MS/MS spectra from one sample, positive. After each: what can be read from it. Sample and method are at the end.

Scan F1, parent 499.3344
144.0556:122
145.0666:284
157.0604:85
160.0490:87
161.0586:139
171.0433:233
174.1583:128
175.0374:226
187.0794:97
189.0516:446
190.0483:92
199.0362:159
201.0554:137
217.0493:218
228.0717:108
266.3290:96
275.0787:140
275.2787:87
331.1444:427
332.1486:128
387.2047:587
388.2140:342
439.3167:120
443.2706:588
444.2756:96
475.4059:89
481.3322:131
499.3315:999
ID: Neutral losses: C4H8 to 443.2706. By mass alone: 174.1583 C8H20N3O+. It comes off at 13.5 min.

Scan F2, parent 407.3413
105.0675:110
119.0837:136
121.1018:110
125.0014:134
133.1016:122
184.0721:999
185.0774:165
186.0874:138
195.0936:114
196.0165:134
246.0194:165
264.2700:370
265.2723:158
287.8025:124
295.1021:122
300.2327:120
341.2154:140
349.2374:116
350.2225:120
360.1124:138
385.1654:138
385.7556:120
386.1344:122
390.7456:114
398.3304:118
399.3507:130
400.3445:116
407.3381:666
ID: By mass alone: 121.1018 C9H13+. It comes off at 12.3 min.

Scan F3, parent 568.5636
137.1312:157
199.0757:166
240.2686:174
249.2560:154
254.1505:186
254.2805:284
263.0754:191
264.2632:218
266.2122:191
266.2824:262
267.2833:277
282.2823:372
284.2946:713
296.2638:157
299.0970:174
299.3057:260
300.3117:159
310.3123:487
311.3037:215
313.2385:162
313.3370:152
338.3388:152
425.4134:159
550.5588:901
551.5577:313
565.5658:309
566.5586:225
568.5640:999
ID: Tentative formulas, best first: C36H74NO3+, score 0.25. It comes off at 13.6 min.

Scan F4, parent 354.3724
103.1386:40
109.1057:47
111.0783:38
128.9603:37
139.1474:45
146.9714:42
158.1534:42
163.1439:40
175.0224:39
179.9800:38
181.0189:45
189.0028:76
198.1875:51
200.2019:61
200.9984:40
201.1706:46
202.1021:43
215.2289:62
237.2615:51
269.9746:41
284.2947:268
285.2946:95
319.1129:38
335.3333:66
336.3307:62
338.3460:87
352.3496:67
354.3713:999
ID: Ion formula probably C23H48NO+. A better scan would help confirm this. It comes off at 13.7 min.

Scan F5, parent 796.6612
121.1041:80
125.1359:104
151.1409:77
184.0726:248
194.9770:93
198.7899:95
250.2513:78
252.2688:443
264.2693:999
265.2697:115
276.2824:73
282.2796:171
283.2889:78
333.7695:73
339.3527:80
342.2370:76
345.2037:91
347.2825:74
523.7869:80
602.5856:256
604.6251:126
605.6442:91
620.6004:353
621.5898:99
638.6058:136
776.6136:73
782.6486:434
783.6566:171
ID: Ion formula probably C47H91NO6P+. Another ion of the same compound would help confirm this. It comes off at 12.2 min.
Peak formulas, by exact mass: 184.0726 C5H15NO4P+ | 250.2513 C17H32N+ | 252.2688 C17H34N+ | 264.2693 C18H34N+ | 282.2796 C18H36NO+ | 602.5856 C40H76NO2+ | 621.5898 C44H77O+ | 782.6486 C46H89NO6P+

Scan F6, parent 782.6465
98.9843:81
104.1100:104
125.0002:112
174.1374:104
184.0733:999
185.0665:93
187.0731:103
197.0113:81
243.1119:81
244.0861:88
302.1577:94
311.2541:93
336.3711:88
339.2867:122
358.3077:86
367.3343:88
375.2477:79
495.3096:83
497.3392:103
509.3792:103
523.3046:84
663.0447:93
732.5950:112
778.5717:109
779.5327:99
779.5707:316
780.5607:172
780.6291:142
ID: Ion formula probably C46H89NO6P+. Another ion of the same compound would help confirm this. It comes off at 12.6 min.
Peak formulas, by exact mass: 98.9843 H4O4P+ | 125.0002 C2H6O4P+ | 243.1119 C12H20O3P+ | 311.2541 C19H35O3+ | 339.2867 C21H39O3+ | 358.3077 C24H40NO+ | 367.3343 C27H43+ | 497.3392 C28H50O5P+

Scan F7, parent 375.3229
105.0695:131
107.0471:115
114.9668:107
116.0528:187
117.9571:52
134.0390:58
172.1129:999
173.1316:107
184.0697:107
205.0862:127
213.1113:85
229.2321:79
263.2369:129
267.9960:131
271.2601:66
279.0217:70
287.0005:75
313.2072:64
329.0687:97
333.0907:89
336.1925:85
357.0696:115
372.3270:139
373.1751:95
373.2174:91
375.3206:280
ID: Tentative formulas, best first: C20H43N2O4+, score 0.09. It comes off at 12.7 min.

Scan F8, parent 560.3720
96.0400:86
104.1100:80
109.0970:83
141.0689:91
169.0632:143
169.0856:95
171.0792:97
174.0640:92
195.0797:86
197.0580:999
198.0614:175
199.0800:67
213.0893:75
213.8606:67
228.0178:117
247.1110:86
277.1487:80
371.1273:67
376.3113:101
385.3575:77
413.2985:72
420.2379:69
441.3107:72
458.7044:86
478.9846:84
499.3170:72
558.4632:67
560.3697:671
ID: Tentative formulas, best first: C27H56NNaO7P+, score 0.09. It comes off at 12.0 min.

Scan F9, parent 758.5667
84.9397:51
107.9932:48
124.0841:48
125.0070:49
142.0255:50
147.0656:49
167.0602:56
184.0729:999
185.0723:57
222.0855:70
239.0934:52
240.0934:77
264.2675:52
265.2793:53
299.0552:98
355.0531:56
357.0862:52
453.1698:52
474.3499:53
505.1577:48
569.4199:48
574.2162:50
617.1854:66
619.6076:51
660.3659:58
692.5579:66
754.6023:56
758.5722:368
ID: Ion formula probably C42H81NO8P+. It comes off at 12.4 min.
Peak formulas, by exact mass: 107.9932 CH2NO5+ | 142.0255 C2H9NO4P+ | 147.0656 C6H11O4+ | 184.0729 C5H15NO4P+ | 264.2675 C18H34N+ | 569.4199 C29H62O8P+ | 619.6076 C41H79O3+ | 692.5579 C38H79NO7P+ | 758.5722 C42H81NO8P+ precursor

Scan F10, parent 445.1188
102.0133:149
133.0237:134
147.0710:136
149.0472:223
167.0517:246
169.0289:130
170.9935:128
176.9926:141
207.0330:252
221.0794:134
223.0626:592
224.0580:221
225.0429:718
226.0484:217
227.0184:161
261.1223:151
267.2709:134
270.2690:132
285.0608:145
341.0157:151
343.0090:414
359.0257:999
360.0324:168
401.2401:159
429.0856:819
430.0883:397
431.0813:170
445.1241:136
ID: Reads as siloxane background ion. A better scan would help confirm this. It comes off at 13.0 min.

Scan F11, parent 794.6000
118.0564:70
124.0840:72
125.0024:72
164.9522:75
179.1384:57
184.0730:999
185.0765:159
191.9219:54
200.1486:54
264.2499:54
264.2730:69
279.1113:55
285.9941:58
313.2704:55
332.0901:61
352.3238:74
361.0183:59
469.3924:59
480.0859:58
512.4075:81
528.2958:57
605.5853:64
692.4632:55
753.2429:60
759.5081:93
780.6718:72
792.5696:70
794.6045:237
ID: A weak lead: PC O-38:5, C46H84NO7P, [M+H]+. A better scan would help confirm this. It comes off at 13.0 min.
Peak formulas, by exact mass: 184.0730 C5H15NO4P+ | 279.1113 C15H20O3P+ | 313.2704 C19H37O3+ | 605.5853 C40H77O3+ | 794.6045 C46H85NO7P+ precursor

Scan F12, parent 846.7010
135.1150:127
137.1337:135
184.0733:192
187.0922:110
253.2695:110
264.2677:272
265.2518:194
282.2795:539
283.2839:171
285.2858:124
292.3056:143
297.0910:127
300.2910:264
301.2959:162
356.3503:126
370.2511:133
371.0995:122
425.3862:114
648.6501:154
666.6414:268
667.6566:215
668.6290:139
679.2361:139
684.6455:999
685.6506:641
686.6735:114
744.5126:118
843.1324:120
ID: Probably HexCer 42:0;O4, C48H95NO10, as [M+H]+. It comes off at 12.1 min.
Peak formulas, by exact mass: 135.1150 C10H15+ | 137.1337 C10H17+ | 264.2677 C18H34N+ | 265.2518 C18H33O+ | 282.2795 C18H36NO+ | 300.2910 C18H38NO2+ | 356.3503 C22H46NO2+ | 370.2511 C27H32N+ | 648.6501 C46H82N+ | 666.6414 C42H84NO4+ | 667.6566 C43H87O4+ | 668.6290 C45H82NO2+ | 684.6455 C42H86NO5+ | 685.6506 C46H85O3+ | 686.6735 C46H88NO2+

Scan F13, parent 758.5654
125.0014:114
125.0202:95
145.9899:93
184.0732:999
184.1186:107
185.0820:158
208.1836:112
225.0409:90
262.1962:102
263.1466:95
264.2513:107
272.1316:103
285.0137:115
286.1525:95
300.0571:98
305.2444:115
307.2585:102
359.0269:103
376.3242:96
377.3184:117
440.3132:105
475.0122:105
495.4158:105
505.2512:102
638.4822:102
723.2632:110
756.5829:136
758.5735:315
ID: A weak lead: PC 34:2, C42H80NO8P, [M+H]+. It comes off at 12.0 min.
Peak formulas, by exact mass: 185.0820 C9H13O4+ | 305.2444 C20H33O2+ | 440.3132 C21H47NO6P+ | 495.4158 C27H60O5P+ | 758.5735 C42H81NO8P+ precursor

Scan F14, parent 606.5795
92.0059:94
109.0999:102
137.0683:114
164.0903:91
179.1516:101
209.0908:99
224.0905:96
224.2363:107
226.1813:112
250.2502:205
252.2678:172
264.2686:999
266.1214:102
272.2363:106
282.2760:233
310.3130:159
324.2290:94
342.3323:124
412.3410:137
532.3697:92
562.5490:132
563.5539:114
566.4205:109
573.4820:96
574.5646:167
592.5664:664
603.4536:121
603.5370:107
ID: Probably Cer 39:2;O2, C39H75NO3, as [M+H]+. It comes off at 13.7 min.
Peak formulas, by exact mass: 109.0999 C8H13+ | 224.2363 C15H30N+ | 226.1813 C13H24NO2+ | 250.2502 C17H32N+ | 252.2678 C17H34N+ | 264.2686 C18H34N+ | 272.2363 C19H30N+ | 282.2760 C18H36NO+ | 310.3130 C20H40NO+ | 342.3323 C21H44NO2+ | 562.5490 C37H72NO2+ | 592.5664 C38H74NO3+

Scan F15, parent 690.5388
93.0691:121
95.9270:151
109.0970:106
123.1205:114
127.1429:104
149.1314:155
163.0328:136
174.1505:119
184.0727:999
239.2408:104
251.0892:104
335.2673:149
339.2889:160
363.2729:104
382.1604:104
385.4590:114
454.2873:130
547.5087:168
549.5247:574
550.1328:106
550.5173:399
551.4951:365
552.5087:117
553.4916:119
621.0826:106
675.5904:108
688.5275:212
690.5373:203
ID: By mass alone: 174.1505 C9H20NO2+. It comes off at 12.7 min.

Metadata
Source given for the study: mixed oral bacterial isolates
Mass spectrometer: maXis
Preparation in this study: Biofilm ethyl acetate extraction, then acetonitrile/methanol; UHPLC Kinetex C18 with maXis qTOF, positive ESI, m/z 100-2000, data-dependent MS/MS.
Medium: SHI medium with sucrose
Material: biofilm extract
Project: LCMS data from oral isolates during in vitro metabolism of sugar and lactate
Keywords: oral bacteria
